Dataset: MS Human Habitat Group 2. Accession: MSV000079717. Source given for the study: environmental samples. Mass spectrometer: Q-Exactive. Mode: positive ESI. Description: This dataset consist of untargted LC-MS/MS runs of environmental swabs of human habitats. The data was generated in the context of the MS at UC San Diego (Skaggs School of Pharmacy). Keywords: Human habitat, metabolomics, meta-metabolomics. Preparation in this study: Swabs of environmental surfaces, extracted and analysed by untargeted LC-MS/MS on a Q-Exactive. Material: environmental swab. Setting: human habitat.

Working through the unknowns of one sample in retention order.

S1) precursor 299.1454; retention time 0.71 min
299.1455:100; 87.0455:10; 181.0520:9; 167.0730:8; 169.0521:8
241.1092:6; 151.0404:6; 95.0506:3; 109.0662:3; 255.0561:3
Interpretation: Not annotated.

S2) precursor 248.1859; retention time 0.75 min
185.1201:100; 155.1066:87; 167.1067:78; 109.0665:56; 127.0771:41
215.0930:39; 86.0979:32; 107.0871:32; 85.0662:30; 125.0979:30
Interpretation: Tentative composition C12H26NO4+. A better scan would help confirm this.

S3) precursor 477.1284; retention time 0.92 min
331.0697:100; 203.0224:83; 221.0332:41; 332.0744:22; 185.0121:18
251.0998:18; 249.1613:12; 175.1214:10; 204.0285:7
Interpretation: Reads as metal adduct ion. Estimated probability 0.73.

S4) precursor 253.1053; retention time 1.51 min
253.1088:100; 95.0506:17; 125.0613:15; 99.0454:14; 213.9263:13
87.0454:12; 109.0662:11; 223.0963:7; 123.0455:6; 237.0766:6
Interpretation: Precursor loses CH2O to 223.0963.

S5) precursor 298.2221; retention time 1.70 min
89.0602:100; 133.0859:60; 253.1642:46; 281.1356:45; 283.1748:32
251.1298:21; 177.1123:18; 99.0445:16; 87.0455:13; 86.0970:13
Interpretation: Precursor loses C2H7N to 253.1642. Fragments with one fitting formula: 89.0602 C4H9O2+, 86.0970 C5H12N+. Commonly read as 89.0602 (polyethylene glycol unit), though other structures fit.

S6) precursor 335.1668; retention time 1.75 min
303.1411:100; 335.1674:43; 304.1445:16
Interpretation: Candidate ion formulas, none certain: C13H28NaO8+ (score 0.16, explains 67%). Precursor loses CH4O to 303.1411.

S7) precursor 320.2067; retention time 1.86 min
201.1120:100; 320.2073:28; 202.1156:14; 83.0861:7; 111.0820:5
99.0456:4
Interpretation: Tentative composition C15H30NO6+. Another ion of the same compound would help confirm this. Estimated probability 0.72.

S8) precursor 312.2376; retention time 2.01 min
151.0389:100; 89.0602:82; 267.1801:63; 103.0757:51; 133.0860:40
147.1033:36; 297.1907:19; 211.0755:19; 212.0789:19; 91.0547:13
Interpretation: Ion C14H34NO6+, likely [M+NH4]+ of C14H30O6; structure open. A better scan would help confirm this. Estimated probability 0.79.
